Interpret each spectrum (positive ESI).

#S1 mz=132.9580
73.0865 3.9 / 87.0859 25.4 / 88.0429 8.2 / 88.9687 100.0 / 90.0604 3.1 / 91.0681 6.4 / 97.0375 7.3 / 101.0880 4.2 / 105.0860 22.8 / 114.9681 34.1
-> Likely inorganic or metal-containing ion. This scan alone may not settle the call. Confidence 0.68. Elutes at 6.4 min.

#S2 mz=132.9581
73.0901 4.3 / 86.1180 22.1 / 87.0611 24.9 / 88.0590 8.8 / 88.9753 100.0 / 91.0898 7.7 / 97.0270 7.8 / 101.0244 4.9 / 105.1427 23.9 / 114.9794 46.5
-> Likely inorganic or metal-containing ion. Confidence 0.80. Elutes at 6.6 min.

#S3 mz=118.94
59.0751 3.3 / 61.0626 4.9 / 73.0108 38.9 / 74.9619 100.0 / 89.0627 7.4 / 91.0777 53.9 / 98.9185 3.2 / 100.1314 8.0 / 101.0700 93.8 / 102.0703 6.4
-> Likely inorganic or metal-containing ion. This scan alone may not settle the call. Confidence 0.78. Elutes at 6.7 min.

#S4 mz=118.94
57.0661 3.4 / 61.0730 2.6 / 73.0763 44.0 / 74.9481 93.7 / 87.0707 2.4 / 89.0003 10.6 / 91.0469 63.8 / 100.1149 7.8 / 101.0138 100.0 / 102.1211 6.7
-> Likely inorganic or metal-containing ion. This scan alone may not settle the call. Confidence 0.78. Elutes at 6.5 min.

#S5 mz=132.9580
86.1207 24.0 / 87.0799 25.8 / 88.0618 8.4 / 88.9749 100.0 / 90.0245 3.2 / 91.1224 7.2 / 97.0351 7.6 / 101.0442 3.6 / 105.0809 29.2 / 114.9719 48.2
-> Likely inorganic or metal-containing ion. Confidence 0.80. Elutes at 6.6 min.

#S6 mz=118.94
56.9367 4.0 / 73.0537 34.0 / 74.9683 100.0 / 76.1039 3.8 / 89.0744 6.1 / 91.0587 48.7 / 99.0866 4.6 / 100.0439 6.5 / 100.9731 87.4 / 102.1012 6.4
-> Likely inorganic or metal-containing ion. This scan alone may not settle the call. Confidence 0.78. Elutes at 6.7 min.

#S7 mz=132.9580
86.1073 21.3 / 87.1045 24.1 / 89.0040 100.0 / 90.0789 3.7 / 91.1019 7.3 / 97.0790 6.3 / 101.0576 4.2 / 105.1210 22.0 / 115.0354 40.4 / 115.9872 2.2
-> Likely inorganic or metal-containing ion. This scan alone may not settle the call. Confidence 0.78. Elutes at 6.6 min.

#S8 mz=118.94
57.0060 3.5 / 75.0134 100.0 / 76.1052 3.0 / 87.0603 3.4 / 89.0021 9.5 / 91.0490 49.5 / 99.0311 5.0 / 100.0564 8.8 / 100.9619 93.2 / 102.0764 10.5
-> Likely inorganic or metal-containing ion. This scan alone may not settle the call. Confidence 0.78. Elutes at 6.5 min.

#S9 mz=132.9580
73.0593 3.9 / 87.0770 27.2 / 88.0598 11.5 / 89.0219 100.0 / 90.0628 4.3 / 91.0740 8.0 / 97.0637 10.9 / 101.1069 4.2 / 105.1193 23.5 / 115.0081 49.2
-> Likely inorganic or metal-containing ion. This scan alone may not settle the call. Confidence 0.72. Elutes at 6.7 min.

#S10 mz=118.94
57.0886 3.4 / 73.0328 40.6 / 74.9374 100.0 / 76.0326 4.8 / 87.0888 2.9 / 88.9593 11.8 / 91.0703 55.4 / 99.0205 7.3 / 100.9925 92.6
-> Likely inorganic or metal-containing ion. This scan alone may not settle the call. Confidence 0.78. Elutes at 6.5 min.

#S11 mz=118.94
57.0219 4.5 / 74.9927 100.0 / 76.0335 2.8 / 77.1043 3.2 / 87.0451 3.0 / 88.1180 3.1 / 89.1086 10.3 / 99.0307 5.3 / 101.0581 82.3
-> Likely inorganic or metal-containing ion. This scan alone may not settle the call. Confidence 0.78. Elutes at 6.5 min.

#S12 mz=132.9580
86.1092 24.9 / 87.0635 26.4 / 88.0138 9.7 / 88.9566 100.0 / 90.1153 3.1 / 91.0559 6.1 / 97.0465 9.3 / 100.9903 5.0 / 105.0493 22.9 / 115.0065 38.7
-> Likely inorganic or metal-containing ion. This scan alone may not settle the call. Confidence 0.68. Elutes at 6.5 min.

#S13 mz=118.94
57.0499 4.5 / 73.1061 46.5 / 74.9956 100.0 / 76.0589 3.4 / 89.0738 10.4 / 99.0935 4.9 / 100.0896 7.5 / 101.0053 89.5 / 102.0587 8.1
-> Likely inorganic or metal-containing ion. This scan alone may not settle the call. Confidence 0.78. Elutes at 6.5 min.

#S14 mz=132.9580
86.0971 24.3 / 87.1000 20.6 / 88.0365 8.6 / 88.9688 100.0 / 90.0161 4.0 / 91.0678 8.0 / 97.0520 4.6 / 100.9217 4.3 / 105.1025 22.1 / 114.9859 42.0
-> Likely inorganic or metal-containing ion. This scan alone may not settle the call. Confidence 0.78. Elutes at 6.5 min.

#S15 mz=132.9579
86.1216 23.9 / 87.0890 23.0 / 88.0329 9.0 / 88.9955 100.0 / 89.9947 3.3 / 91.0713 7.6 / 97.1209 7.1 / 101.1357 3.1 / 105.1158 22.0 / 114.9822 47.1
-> Likely inorganic or metal-containing ion. This scan alone may not settle the call. Confidence 0.77. Elutes at 6.6 min.

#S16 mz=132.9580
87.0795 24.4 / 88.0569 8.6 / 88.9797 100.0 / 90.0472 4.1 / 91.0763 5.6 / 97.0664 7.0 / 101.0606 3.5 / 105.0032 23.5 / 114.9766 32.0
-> Likely inorganic or metal-containing ion. This scan alone may not settle the call. Confidence 0.78. Elutes at 6.5 min.

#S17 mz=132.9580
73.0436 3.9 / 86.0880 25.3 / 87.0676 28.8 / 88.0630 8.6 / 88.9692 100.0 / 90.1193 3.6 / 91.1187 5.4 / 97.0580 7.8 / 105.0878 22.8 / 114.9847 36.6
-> Likely inorganic or metal-containing ion. This scan alone may not settle the call. Confidence 0.74. Elutes at 6.4 min.

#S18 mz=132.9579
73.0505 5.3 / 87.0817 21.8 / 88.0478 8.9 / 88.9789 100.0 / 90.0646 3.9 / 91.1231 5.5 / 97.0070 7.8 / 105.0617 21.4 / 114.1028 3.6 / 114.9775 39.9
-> Likely inorganic or metal-containing ion. This scan alone may not settle the call. Confidence 0.78. Elutes at 6.6 min.

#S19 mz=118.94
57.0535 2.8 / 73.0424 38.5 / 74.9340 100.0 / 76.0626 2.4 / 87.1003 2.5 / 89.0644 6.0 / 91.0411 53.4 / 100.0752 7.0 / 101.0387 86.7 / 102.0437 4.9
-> Likely inorganic or metal-containing ion. This scan alone may not settle the call. Confidence 0.78. Elutes at 6.6 min.

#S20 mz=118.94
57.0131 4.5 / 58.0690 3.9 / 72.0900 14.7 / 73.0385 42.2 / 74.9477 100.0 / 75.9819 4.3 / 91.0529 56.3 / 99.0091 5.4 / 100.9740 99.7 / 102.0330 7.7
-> Likely inorganic or metal-containing ion. This scan alone may not settle the call. Confidence 0.78. Elutes at 6.6 min.

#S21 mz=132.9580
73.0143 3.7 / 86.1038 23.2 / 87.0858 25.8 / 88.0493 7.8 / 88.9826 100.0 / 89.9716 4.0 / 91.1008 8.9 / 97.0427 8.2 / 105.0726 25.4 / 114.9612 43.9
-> Likely inorganic or metal-containing ion. This scan alone may not settle the call. Confidence 0.78. Elutes at 6.7 min.

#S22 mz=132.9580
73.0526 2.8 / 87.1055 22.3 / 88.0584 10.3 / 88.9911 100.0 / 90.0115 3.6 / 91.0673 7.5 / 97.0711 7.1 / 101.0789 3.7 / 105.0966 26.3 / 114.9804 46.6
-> Likely inorganic or metal-containing ion. This scan alone may not settle the call. Confidence 0.73. Elutes at 6.7 min.

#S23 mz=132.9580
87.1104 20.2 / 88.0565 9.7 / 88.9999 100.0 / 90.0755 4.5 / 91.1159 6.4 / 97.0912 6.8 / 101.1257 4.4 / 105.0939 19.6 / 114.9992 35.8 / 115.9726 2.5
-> Likely inorganic or metal-containing ion. This scan alone may not settle the call. Confidence 0.60. Elutes at 6.5 min.

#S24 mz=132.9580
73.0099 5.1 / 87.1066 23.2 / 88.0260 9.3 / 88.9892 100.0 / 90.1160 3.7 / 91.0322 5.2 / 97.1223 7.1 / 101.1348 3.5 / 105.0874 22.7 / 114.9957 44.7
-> Likely inorganic or metal-containing ion. This scan alone may not settle the call. Confidence 0.78. Elutes at 6.6 min.

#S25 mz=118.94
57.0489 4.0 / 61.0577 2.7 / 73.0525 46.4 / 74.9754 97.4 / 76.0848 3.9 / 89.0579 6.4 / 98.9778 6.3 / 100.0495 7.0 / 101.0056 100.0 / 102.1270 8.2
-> Likely inorganic or metal-containing ion. This scan alone may not settle the call. Confidence 0.78. Elutes at 6.6 min.

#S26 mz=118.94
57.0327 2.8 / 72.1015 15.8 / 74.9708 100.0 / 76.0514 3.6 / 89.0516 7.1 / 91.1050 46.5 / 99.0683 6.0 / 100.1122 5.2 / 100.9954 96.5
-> Likely inorganic or metal-containing ion. This scan alone may not settle the call. Confidence 0.78. Elutes at 6.6 min.

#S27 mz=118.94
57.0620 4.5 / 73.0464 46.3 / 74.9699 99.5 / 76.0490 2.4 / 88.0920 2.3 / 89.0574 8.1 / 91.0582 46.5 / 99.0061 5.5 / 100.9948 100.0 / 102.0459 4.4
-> Likely inorganic or metal-containing ion. This scan alone may not settle the call. Confidence 0.78. Elutes at 6.7 min.

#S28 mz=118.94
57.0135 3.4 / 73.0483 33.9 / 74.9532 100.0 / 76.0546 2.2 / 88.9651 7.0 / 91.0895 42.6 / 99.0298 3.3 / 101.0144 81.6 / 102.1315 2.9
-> Likely inorganic or metal-containing ion. This scan alone may not settle the call. Confidence 0.78. Elutes at 6.7 min.

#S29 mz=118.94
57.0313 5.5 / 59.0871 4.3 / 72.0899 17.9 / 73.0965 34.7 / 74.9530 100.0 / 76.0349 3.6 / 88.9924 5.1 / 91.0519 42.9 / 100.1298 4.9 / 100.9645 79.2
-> Likely inorganic or metal-containing ion. This scan alone may not settle the call. Confidence 0.78. Elutes at 6.7 min.

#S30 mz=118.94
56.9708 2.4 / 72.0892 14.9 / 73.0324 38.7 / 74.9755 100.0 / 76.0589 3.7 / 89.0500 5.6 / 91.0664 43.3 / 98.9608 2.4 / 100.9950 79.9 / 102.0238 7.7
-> Likely inorganic or metal-containing ion. This scan alone may not settle the call. Confidence 0.78. Elutes at 6.6 min.

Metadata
Sample origin: Homo sapiens
Mass spectrometer: LTQ Orbitrap Velos (Thermo Scientific)
Study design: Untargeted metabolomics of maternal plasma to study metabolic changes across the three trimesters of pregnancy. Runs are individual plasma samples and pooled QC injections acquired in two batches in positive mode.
Material: maternal plasma
Data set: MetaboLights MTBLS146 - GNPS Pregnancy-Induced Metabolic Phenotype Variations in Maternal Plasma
